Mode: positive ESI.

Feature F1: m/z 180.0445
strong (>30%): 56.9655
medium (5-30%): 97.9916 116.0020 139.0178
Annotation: Likely calcium adduct ion: CaC6H10N3O+. Retention 6.9 min.

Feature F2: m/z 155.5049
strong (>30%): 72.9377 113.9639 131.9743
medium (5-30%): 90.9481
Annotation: Reads as inorganic or metal-containing ion. Retention 6.7 min.

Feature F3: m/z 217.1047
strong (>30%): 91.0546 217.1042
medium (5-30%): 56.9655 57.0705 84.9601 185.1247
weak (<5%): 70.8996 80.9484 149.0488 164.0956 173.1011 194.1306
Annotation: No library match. No formula scored well. Fragments with one fitting formula: 91.0546 C7H7+, 57.0705 C4H9+. Often a marker: 91.0546 (benzyl or tropylium); isomers are possible. Retention 6.9 min.

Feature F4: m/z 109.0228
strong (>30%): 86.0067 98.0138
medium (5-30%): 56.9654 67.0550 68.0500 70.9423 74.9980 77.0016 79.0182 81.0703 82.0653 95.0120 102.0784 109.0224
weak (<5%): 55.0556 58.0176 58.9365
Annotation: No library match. No formula scored well. Retention 6.9 min.

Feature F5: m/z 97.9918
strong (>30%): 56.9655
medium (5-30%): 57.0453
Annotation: Reads as inorganic or metal-containing ion. This scan alone may not settle the call. Retention 6.9 min.

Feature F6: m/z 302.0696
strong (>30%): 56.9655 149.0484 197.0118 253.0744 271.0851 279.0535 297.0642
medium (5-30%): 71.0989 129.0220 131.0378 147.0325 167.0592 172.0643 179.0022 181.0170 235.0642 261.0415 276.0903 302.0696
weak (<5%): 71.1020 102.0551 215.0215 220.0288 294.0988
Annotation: Likely calcium adduct ion: CaC14H16NO4+. Retention 6.8 min.

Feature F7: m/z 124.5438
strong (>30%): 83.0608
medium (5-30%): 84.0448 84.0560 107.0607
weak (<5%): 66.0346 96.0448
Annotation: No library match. No formula scored well. Retention 6.9 min.

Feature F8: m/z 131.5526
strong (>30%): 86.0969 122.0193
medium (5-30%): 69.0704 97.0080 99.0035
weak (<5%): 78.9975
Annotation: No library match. No formula scored well. Retention 6.7 min.

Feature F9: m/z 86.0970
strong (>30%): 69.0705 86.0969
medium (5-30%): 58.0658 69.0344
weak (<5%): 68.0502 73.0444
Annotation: Ion C5H12N+, likely [M+H]+ of C5H11N; structure open. Retention 6.8 min.
Assigned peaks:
- 58.0658: C3H8N+ (C2H4 lost)
- 69.0705: C5H9+ (NH3 lost)
- 86.0969: C5H12N+ (precursor)
Structure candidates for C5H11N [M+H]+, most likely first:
- Piperidine, C1CCNCC1, p=20%
- 3-methylbutan-1-imine, CC(C)CC=N, p=10%
- 2-methylbutan-1-imine, CCC(C)C=N, p=4%
- other, p=66%

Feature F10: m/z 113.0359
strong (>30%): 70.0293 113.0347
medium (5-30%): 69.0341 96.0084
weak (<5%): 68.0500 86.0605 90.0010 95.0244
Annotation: [M+H]+ of C4H4N2O2; best candidate, uncertain: Uracil, O=c1cc[nH]c(=O)[nH]1. Retention 6.8 min.
Assigned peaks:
- 70.0293: C3H4NO+ (HNCO lost)
- 95.0244: C4H3N2O+ (H2O lost)
- 96.0084: C4H2NO2+ (NH3 lost)
- 113.0347: C4H5N2O2+ (precursor)
Structure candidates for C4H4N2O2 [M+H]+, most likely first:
- Uracil, O=c1cc[nH]c(=O)[nH]1, p=52%
- other, p=48%

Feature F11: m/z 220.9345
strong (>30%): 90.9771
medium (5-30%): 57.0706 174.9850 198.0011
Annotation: Reads as inorganic or metal-containing ion. This scan alone may not settle the call. Retention 6.7 min.

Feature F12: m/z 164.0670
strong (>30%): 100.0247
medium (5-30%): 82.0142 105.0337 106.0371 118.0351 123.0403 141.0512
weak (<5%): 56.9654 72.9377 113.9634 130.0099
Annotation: Likely magnesium adduct ion: MgC6H10N3O+. Retention 6.8 min.

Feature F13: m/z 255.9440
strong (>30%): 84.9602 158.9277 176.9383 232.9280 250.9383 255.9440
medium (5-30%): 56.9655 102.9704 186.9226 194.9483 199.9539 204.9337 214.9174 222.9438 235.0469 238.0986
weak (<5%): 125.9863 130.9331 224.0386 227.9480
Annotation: Reads as inorganic or metal-containing ion. Retention 6.8 min.

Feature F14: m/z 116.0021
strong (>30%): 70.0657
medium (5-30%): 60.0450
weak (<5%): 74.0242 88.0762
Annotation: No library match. No formula scored well. Retention 6.9 min.

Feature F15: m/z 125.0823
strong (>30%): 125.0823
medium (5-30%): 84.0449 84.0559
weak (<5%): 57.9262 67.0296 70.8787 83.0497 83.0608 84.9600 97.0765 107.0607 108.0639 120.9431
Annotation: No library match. No formula scored well. Fragments with one fitting formula: 97.0765 C5H9N2+, 84.0449 C4H6NO+, 83.0608 C4H7N2+, 83.0497 C5H7O+, 67.0296 C3H3N2+. Often a marker: 84.0449 (glutamate or glutamine fragment); isomers are possible. Retention 6.9 min.

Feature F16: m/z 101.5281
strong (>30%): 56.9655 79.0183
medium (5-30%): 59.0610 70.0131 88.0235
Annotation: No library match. No formula scored well. Retention 6.7 min.

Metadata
MS platform: Q Exactive Plus
Sample metadata: setting: city; state: OK; extract: methanol/dichloromethane/ethyl acetate/acetonitrile 1:1:1:1; method: C18 reverse phase, positive mode, Q Exactive Plus; material: backyard soil
Study: Universtiy of Oklahoma USA soils 2019
